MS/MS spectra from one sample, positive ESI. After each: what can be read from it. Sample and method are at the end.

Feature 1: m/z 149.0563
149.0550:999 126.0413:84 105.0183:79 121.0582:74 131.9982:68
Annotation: Best ion formula, uncertain: C7H10NaO2+. A better scan would help confirm this. Retention 0.5 min.

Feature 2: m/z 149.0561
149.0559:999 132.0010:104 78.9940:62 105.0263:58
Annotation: Best ion formula, uncertain: C7H10NaO2+. A better scan would help confirm this. Retention 1.7 min.

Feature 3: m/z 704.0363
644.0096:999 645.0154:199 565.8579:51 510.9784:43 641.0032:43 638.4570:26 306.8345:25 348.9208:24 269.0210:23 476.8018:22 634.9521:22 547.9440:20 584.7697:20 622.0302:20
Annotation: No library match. Tentative formulas, best first: C28H18NO21+ (64% of fragment height). Losses from the precursor: C2H4O2 to 644.0096. Retention 2.1 min.

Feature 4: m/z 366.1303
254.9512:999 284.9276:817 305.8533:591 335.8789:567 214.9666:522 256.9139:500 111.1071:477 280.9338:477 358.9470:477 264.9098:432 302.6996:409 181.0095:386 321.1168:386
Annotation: Best ion formula, uncertain: C19H21NNaO5+. Another ion of the same compound would help confirm this. Retention 2.1 min.

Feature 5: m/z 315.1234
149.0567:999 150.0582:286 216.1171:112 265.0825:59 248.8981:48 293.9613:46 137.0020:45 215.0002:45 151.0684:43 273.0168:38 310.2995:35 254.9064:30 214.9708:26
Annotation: Best ion formula, uncertain: C18H19O5+. A better scan would help confirm this. Some main peaks are unassigned, so the spectrum may be mixed. Retention 2.1 min.

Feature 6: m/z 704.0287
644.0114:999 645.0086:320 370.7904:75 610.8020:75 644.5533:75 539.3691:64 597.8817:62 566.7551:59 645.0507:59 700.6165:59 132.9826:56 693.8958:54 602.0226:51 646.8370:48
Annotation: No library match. Tentative formulas, best first: C18H21ClF2N3O22+ (50% of fragment height). The first would be C18H20ClF2N3O22 as [M+H]+. Retention 2.2 min.

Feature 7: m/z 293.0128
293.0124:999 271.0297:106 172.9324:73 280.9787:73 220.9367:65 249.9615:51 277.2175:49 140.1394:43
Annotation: Best ion formula, uncertain: C9H10N4NaO2S2+. Another ion of the same compound would help confirm this. Retention 2.4 min.

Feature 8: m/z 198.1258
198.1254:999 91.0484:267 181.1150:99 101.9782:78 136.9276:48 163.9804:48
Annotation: Ion formula C14H16N+; adduct and structure open. A better scan would help confirm this. Retention 2.6 min.

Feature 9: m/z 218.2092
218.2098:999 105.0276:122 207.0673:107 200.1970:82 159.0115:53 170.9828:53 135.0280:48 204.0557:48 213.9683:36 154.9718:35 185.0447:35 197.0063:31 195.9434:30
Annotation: Best ion formula, uncertain: C12H28NO2+. A better scan would help confirm this. Retention 2.9 min.

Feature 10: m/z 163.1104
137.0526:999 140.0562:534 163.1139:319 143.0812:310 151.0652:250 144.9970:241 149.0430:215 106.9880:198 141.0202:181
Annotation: Best ion formula, uncertain: C11H15O+. A better scan would help confirm this. Some main peaks are unassigned, so the spectrum may be mixed. Retention 3.1 min.

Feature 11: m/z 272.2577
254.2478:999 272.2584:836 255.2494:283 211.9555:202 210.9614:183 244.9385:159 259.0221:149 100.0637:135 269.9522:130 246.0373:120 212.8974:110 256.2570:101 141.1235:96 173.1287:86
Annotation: Best ion formula, uncertain: C16H34NO2+. Retention 3.9 min.

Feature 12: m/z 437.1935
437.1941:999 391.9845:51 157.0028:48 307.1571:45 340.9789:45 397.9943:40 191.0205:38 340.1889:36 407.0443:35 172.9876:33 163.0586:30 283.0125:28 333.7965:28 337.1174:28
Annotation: Best ion formula, uncertain: C24H30NaO6+. Another ion of the same compound would help confirm this. Retention 4.0 min.

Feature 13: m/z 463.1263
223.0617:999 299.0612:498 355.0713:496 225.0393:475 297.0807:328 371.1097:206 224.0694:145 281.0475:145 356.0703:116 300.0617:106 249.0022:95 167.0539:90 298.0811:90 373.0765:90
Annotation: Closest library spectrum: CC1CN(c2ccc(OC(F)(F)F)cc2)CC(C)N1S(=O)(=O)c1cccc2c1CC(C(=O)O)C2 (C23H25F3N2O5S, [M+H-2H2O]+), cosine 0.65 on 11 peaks; too weak to name it. No formula scored well. Retention 5.1 min.

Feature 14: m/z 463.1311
223.0625:999 299.0637:523 225.0375:326 297.0840:326 355.0658:276 300.0624:131 356.0703:129 240.9571:108 372.1029:103 373.0903:103 298.0876:100 429.0865:95[C22H16F3N2O2S+ (CH6O lost)] 445.1107:89 281.0248:84
Annotation: Best ion formula, uncertain: C23H22F3N2O3S+. A better scan would help confirm this. Estimated probability 0.76. Retention 5.1 min.

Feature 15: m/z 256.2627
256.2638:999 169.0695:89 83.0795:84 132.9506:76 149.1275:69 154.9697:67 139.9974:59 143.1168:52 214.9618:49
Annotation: Best ion formula, uncertain: C16H34NO+. A better scan would help confirm this. Retention 5.2 min.

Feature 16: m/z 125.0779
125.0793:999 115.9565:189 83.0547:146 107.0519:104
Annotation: Likely inorganic or metal-containing ion. A better scan would help confirm this. Estimated probability 0.78. Retention 5.4 min.

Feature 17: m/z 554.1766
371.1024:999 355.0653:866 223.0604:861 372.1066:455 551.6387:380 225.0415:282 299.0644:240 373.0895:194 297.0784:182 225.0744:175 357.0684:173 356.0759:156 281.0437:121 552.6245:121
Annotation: Likely siloxane background ion. Estimated probability 0.95. Retention 5.4 min.

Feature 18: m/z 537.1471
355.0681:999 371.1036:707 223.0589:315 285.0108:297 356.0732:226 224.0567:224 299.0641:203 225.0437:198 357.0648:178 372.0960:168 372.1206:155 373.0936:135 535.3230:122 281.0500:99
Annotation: Likely siloxane background ion. Estimated probability 0.95. Retention 5.4 min.

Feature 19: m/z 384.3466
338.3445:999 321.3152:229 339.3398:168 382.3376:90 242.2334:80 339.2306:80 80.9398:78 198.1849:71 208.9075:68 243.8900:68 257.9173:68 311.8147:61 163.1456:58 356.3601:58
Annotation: Best ion formula, uncertain: C23H46NO3+. Retention 5.5 min.

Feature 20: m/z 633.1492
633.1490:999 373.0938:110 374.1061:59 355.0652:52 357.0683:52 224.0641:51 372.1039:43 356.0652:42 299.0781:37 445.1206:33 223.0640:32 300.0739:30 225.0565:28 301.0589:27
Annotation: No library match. Tentative formulas, best first: C35H25N2O10+ (85% of fragment height). Retention 5.7 min.

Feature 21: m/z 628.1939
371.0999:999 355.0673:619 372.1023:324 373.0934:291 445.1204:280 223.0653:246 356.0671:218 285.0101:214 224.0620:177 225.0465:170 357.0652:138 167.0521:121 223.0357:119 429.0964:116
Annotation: Likely siloxane background ion. Estimated probability 0.95. Retention 5.7 min.

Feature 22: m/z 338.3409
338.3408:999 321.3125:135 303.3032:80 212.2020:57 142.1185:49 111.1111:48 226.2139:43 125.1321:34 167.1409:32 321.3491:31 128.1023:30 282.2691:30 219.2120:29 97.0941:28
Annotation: A weak lead: FA 22:1 amide, C22H43NO, [M+H]+. Retention 5.9 min.

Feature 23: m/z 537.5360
537.5343:999[C34H69N2O2+ precursor] 282.2781:904[C18H36NO+] 299.3073:278[C18H39N2O+] 281.2920:160[C18H37N2+] 300.3091:147 489.8086:143 283.2820:119 535.3111:39 472.7910:34 318.7913:29 507.5148:26 415.8059:25 276.0226:24 254.2555:23
Annotation: Tentatively N-[2-(hexadecanoylamino)ethyl]hexadecanamide, CCCCCCCCCCCCCCCC(=O)NCCNC(=O)CCCCCCCCCCCCCCC or a related isomer (C34H68N2O2, [M+H]+). A better scan would help confirm this. Estimated probability 0.63. Retention 6.0 min.
Structure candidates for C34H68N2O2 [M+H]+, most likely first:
0.63 N-[2-(hexadecanoylamino)ethyl]hexadecanamide, CCCCCCCCCCCCCCCC(=O)NCCNC(=O)CCCCCCCCCCCCCCC
0.37 not listed

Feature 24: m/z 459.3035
347.1787:999[C20H28O3P+] 459.3018:646[C28H44O3P+ precursor] 403.2405:583[C24H36O3P+ (C4H8 lost)] 291.1169:331 348.1744:176 235.0677:164 405.2453:123 404.2387:117 235.0423:104 432.7430:95 99.0333:91 138.0035:91 439.2657:88 418.3401:85
Annotation: Likely formula C28H43O3P ([M+H]+, ion C28H44O3P+). Likely class: Benzene and substituted derivatives. A better scan would help confirm this. Estimated probability 0.89. Retention 6.0 min.
Structure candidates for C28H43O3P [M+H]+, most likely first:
0.48 bis(2,4-ditert-butylphenyl) hydrogen phosphite, CC(C)(C)c1ccc(OP(O)Oc2ccc(C(C)(C)C)cc2C(C)(C)C)c(C(C)(C)C)c1
0.03 bis(2,6-ditert-butylphenyl) hydrogen phosphite, CC(C)(C)c1cccc(C(C)(C)C)c1OP(O)Oc1c(C(C)(C)C)cccc1C(C)(C)C
0.49 not listed

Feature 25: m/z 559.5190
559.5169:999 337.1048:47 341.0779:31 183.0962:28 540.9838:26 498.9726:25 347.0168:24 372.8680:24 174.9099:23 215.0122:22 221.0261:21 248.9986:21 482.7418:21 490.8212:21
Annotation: Best ion formula, uncertain: C34H68N2NaO2+. Another ion of the same compound would help confirm this. Retention 6.0 min.

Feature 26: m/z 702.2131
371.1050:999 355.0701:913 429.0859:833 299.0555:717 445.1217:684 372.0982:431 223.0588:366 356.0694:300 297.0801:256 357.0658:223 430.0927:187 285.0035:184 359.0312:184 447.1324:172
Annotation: Likely siloxane background ion. Estimated probability 0.95. Retention 6.1 min.

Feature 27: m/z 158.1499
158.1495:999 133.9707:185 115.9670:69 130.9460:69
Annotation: Likely inorganic or metal-containing ion. A better scan would help confirm this. Estimated probability 0.76. Retention 6.1 min.

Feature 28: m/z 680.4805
663.4545:999[C42H64O4P+ (NH3 lost)] 664.4612:388 607.3987:324 365.1354:283 608.3983:209 551.3164:131 337.1117:107 495.2618:107[C30H40O4P+] 366.1410:86 496.2621:81[C29H39NO4P+] 665.4767:79 677.4053:79 552.3073:76 495.2918:73
Annotation: [M+NH4]+ of C42H63O4P, probably Tris(2,4-di-tert-butylphenyl)phosphate, CC(C)(C)c1ccc(OP(=O)(Oc2ccc(C(C)(C)C)cc2C(C)(C)C)Oc2ccc(C(C)(C)C)cc2C(C)(C)C)c(C(C)(C)C)c1. Likely class: Organic phosphoric acids and derivatives. A better scan would help confirm this. Estimated probability 0.73. Retention 6.4 min.
Structure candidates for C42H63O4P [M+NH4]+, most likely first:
0.73 Tris(2,4-di-tert-butylphenyl)phosphate, CC(C)(C)c1ccc(OP(=O)(Oc2ccc(C(C)(C)C)cc2C(C)(C)C)Oc2ccc(C(C)(C)C)cc2C(C)(C)C)c(C(C)(C)C)c1
0.27 not listed

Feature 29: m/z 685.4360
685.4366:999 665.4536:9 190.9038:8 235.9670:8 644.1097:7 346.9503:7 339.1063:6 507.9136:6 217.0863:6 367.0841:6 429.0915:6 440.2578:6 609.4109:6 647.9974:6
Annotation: Ion formula C42H63NaO4P+; adduct and structure open. Another ion of the same compound would help confirm this. Retention 6.4 min.

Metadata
MS platform: maXis
Run type: blank
Study: DrugMetabolism
MassIVE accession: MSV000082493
